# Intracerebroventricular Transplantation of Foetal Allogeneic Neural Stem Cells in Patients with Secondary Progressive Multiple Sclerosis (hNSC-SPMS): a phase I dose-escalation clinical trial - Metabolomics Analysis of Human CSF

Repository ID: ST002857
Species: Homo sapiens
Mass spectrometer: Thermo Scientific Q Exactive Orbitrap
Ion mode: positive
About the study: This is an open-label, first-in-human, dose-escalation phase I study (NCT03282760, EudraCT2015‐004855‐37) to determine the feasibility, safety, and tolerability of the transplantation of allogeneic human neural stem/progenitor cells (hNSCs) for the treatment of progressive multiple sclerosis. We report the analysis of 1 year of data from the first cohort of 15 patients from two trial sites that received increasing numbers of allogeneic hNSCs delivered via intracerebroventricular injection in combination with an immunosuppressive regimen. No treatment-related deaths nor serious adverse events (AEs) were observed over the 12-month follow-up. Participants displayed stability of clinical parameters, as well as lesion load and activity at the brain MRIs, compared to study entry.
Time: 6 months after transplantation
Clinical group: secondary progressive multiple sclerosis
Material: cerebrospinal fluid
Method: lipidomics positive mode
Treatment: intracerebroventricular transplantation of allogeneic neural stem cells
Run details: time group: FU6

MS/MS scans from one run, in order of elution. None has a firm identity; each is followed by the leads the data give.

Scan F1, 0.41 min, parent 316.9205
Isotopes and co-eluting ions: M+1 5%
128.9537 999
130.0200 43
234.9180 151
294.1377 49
Likely inorganic or metal-containing ion. Confidence 0.65.

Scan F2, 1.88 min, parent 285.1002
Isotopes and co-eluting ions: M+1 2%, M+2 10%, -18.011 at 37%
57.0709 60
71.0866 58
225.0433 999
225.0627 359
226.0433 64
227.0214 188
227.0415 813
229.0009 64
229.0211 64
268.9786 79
No formula scored well. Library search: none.

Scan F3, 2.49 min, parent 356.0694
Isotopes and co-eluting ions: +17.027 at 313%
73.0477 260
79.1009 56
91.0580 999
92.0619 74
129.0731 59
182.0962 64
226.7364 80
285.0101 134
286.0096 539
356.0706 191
Formula candidates: C17H14N3O4S+ (69% of fragment height). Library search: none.

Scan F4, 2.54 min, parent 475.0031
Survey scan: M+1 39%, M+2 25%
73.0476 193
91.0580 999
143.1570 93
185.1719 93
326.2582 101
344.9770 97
No formula scored well. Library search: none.

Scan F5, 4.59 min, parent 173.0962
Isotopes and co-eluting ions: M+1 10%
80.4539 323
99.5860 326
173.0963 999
Tentative composition C12H13O+. May be an in-source fragment.
